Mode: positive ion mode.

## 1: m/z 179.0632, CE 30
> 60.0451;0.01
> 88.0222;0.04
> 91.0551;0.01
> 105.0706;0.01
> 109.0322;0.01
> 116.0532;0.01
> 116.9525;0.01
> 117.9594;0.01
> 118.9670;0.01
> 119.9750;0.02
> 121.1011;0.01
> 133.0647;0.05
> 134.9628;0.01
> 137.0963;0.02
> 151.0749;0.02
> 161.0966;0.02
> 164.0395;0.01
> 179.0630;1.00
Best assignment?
By mass alone: 105.0706 C8H9+. Elutes at 11.4 min.

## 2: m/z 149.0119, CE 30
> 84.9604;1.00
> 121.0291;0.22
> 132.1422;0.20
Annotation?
Reads as inorganic or metal-containing ion. A better scan would help confirm this. Elutes at 11.4 min.

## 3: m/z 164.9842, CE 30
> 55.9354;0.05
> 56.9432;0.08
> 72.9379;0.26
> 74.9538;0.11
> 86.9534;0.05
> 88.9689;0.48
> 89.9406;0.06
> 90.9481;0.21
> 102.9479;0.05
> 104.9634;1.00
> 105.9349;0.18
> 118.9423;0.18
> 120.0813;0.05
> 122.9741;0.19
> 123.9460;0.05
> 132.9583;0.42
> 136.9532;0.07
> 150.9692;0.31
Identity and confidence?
Reads as inorganic or metal-containing ion. Elutes at 11.4 min.

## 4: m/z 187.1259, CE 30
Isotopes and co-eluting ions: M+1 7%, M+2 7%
> 83.0862;0.16 [C6H11+]
> 88.0222;1.00 [C3H6NS+]
> 105.0491;0.04 [C3H9N2S+]
> 109.1013;0.06 [C8H13+]
> 116.9523;0.10
> 119.9753;0.07
> 122.9303;0.05
> 142.0693;0.05 [C7H12NS+]
> 187.1274;1.00 [C9H19N2S+ (precursor)]
What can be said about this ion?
Tentatively 3-cyclohexyl-1,1-dimethylthiourea, CN(C)C(=S)NC1CCCCC1 (C9H18N2S, [M+H]+). Elutes at 11.4 min.
Structure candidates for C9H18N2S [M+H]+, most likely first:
- 3-cyclohexyl-1,1-dimethylthiourea, CN(C)C(=S)NC1CCCCC1, p=0.61
- something else, p=0.39

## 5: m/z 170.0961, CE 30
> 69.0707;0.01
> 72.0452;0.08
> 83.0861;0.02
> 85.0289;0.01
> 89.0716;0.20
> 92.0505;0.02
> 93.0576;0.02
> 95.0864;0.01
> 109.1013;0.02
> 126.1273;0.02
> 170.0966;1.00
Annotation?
Ion formula C12H12N+; adduct and structure open. Elutes at 11.4 min.

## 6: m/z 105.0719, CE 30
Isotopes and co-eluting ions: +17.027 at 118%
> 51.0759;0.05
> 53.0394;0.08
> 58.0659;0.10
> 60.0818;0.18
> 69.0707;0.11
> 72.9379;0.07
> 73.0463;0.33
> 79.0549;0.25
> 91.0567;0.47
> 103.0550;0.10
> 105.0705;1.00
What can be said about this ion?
Mass differences fit CH4O to 73.0463. By mass alone: 103.0550 C8H7+, 79.0549 C6H7+. Elutes at 11.4 min.

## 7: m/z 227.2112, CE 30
> 57.0709;0.16 [C4H9+]
> 69.0707;0.18 [C5H9+]
> 71.0499;0.12 [C4H7O+]
> 73.0402;1.00 [C2H5N2O+]
> 83.0862;0.17 [C6H11+]
> 90.9769;0.22
> 95.0863;0.20 [C7H11+]
> 97.1017;0.18 [C7H13+]
> 107.0859;0.12 [C8H11+]
> 109.1014;0.20 [C8H13+]
> 111.1165;0.16 [C8H15+]
> 121.1011;0.22 [C9H13+]
> 123.0804;0.19 [C8H11O+]
> 149.1337;0.13 [C11H17+]
> 169.0849;0.13
> 184.1007;0.21
> 191.1084;0.12
> 227.2130;0.46 [C13H27N2O+ (precursor)]
Best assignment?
Best ion formula, uncertain: C13H27N2O+. Elutes at 11.4 min.

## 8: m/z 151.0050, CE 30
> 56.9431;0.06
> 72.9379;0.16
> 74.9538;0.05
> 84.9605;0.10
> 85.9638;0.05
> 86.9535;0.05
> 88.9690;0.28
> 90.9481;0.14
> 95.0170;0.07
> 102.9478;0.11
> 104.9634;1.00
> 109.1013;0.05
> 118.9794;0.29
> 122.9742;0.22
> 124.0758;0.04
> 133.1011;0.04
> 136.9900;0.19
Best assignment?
Reads as inorganic or metal-containing ion. Elutes at 11.4 min.

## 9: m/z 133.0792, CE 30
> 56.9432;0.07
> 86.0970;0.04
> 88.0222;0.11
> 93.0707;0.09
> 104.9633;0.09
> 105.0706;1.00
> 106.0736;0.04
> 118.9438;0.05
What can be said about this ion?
Best ion formula, uncertain: C5H13N2S+. Much of the strong signal is not assigned to this ion. Elutes at 11.4 min.

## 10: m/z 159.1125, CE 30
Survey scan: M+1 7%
> 72.0452;1.00 [C3H6NO+]
> 72.9378;0.04
> 84.9605;0.07
> 114.0555;0.45 [C5H8NO2+]
> 159.1120;0.28 [C7H15N2O2+ (precursor)]
What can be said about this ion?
Tentatively N,N-dimethylmorpholine-4-carboxamide, CN(C)C(=O)N1CCOCC1 (C7H14N2O2, [M+H]+). Elutes at 11.4 min.
Structure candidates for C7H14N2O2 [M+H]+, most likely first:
- N,N-dimethylmorpholine-4-carboxamide, CN(C)C(=O)N1CCOCC1, p=0.55
- something else, p=0.45

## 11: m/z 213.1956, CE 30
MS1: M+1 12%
> 53.0395;0.06 [C4H5+]
> 57.0706;0.06 [C4H9+]
> 61.0406;0.13
> 69.0707;0.04 [C5H9+]
> 73.0403;1.00 [C2H5N2O+]
> 83.0864;0.14 [C6H11+]
> 88.0763;0.21 [C4H10NO+]
> 95.0864;0.06 [C7H11+]
> 97.1017;0.14 [C7H13+]
> 141.0008;0.50
> 158.0268;0.31
> 170.1916;0.07 [C11H24N+]
> 213.1976;0.80 [C12H25N2O+ (precursor)]
Which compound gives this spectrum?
Ion C12H25N2O+, likely [M+H]+ of C12H24N2O; structure open. Elutes at 11.4 min.
Structure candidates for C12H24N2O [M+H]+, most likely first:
- CCCCCCCCC=CCNC(N)=O (in silico), p=0.11
- 5-nonyl-4,5-dihydro-1,3-oxazol-2-amine, CCCCCCCCCC1CN=C(N)O1, p=0.03
- something else, p=0.86

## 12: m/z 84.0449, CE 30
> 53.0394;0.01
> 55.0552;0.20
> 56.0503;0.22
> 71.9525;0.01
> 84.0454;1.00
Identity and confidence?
Mass differences fit CO to 56.0503. By mass alone: 56.0503 C3H6N+. Elutes at 11.4 min.

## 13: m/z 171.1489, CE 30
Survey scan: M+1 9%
> 72.0452;0.17 [C3H6NO+]
> 83.0860;0.05 [C6H11+]
> 89.0716;0.44 [C3H9N2O+]
> 171.1494;1.00 [C9H19N2O+ (precursor)]
Identity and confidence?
Tentatively 3-Cyclohexyl-1,1-dimethylurea, CN(C)C(=O)NC1CCCCC1 (C9H18N2O, [M+H]+). Elutes at 11.4 min.
Structure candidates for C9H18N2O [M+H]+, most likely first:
- 3-Cyclohexyl-1,1-dimethylurea, CN(C)C(=O)NC1CCCCC1, p=0.66
- something else, p=0.34

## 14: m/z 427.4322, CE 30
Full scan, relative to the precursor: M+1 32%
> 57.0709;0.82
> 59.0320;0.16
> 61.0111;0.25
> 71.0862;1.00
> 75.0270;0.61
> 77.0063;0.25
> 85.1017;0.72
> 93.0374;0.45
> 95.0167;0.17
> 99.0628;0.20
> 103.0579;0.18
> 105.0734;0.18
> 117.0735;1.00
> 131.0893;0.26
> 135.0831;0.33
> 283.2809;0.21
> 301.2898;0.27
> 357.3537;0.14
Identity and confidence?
By mass alone: 85.1017 C6H13+, 71.0862 C5H11+. Elutes at 11.4 min.

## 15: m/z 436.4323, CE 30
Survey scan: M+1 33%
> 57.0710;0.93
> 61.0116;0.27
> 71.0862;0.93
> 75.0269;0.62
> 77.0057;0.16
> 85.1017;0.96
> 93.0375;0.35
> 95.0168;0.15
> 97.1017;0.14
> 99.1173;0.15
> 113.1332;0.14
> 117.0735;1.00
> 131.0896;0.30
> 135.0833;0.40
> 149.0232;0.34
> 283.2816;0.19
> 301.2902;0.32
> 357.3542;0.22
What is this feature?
By mass alone: 113.1332 C8H17+, 99.1173 C7H15+, 97.1017 C7H13+, 85.1017 C6H13+, 71.0862 C5H11+. Elutes at 11.4 min.

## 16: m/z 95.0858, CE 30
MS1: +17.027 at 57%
> 53.0394;0.20 [C4H5+]
> 67.0552;0.83 [C5H7+]
> 95.0861;1.00 [C7H11+ (precursor)]
What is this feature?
Best ion formula, uncertain: C7H11+. Elutes at 11.4 min.

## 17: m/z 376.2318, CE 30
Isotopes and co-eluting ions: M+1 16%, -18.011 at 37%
> 70.8940;0.81
> 88.0763;0.24 [C4H10NO+]
> 97.0654;0.88 [C6H9O+]
> 111.0810;0.27 [C7H11O+]
> 113.0602;1.00 [C6H9O2+]
> 117.8440;0.25
> 121.0657;0.24 [C8H9O+]
> 123.0804;0.31 [C8H11O+]
Identity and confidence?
Best ion formula, uncertain: C18H34NO7+. Elutes at 11.4 min.
Structure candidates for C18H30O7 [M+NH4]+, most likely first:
- C=C(C)C(=O)OCCOC(=O)CCCCCOC(=O)CCCCCO, p=0.12
- something else, p=0.88

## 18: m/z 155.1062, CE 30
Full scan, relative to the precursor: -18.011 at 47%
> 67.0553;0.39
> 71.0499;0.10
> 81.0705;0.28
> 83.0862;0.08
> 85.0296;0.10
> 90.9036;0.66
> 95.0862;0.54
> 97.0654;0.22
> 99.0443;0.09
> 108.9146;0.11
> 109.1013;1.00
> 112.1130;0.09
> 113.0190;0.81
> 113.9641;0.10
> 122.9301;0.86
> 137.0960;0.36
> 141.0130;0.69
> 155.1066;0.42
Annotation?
Ion C9H15O2+, likely [M+H]+ of C9H14O2; structure open. Elutes at 11.5 min.

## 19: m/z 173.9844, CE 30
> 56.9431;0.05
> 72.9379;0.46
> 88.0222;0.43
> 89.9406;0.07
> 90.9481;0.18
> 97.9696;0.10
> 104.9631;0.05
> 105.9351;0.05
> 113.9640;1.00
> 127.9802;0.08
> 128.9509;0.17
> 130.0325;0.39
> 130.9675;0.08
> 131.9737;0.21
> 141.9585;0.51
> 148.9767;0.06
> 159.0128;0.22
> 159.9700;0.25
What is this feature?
Reads as inorganic or metal-containing ion. Elutes at 11.5 min.

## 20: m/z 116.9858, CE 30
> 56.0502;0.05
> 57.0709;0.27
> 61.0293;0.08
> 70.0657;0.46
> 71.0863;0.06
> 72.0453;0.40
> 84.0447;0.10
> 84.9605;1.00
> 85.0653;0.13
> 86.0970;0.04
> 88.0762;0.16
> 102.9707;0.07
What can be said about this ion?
Mass differences fit CH4O to 84.9605. Elutes at 11.5 min.

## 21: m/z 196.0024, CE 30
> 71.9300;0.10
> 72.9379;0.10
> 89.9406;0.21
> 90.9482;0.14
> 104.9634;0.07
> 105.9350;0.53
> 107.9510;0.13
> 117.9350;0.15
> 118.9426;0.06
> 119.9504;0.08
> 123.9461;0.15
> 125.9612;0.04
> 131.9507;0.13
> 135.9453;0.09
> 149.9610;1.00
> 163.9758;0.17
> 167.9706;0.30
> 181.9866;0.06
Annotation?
Reads as inorganic or metal-containing ion. Elutes at 11.5 min.

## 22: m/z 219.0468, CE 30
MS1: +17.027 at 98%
> 53.0395;0.29 [C4H5+]
> 57.0705;0.07
> 58.0659;0.05
> 69.0707;0.05
> 72.0452;0.05
> 73.0657;0.06
> 83.0862;0.04
> 95.0493;0.15 [C6H7O+]
> 97.0654;0.05
> 105.0451;0.14
> 129.1275;0.04
> 135.1176;0.04
> 137.1068;0.17
> 141.0007;1.00 [C6H5O2S+ (piece *S(=O)(=O)c1ccccc1)]
> 159.1176;0.04
> 219.0482;0.72 [C12H11O2S+ (precursor)]
Annotation?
Likely Diphenylsulfone, O=S(=O)(c1ccccc1)c1ccccc1 (C12H10O2S, [M+H]+). Class: Benzene and substituted derivatives. Elutes at 11.5 min.
Structure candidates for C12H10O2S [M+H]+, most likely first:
- Diphenylsulfone, O=S(=O)(c1ccccc1)c1ccccc1, p=0.90
- something else, p=0.10

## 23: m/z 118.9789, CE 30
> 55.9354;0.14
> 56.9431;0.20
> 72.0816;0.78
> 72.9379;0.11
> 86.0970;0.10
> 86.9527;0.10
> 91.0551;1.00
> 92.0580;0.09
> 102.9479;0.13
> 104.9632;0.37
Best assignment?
Reads as inorganic or metal-containing ion. A better scan would help confirm this. Elutes at 11.5 min.

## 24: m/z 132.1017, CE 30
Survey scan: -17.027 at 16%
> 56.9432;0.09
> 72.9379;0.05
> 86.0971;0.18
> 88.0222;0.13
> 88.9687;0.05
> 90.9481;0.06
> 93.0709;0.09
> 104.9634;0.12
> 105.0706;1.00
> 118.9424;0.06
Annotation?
Ion formula C6H14NO2+; adduct and structure open. Much of the strong signal is not assigned to this ion. Elutes at 11.5 min.

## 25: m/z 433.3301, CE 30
> 57.0709;0.56 [C4H9+]
> 69.0707;0.04 [C5H9+]
> 71.0863;1.00 [C5H11+]
> 85.1016;0.83 [C6H13+]
> 88.0770;0.07
> 89.0605;0.13
> 97.0654;0.07 [C6H9O+]
> 99.0443;0.07 [C5H7O2+]
> 113.0602;0.06 [C6H9O2+]
> 123.0804;0.06 [C8H11O+]
> 133.0865;0.05
> 149.0230;0.77 [C8H5O3+]
> 150.0273;0.08
> 153.0903;0.04
> 167.0331;0.07
> 177.1826;0.04
> 365.9907;0.04
What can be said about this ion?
Ion C27H45O4+, likely [M+H]+ of C27H44O4; structure open. Elutes at 11.5 min.
Structure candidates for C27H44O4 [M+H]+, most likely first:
- CC(C)CCCCCCCOC(=O)c1ccccc1C(=O)OCCCCCCC(C)C, p=0.14
- 2-O-decyl 1-O-nonyl benzene-1,2-dicarboxylate, CCCCCCCCCCOC(=O)c1ccccc1C(=O)OCCCCCCCCC, p=0.09
- something else, p=0.77

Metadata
Organism: Homo sapiens
Acquired on: Agilent 6545 QTOF
Genotype: control (empty vector)
Material: breast cancer cells
Extract: 80% methanol
Strain: MDA-MB-231
Sample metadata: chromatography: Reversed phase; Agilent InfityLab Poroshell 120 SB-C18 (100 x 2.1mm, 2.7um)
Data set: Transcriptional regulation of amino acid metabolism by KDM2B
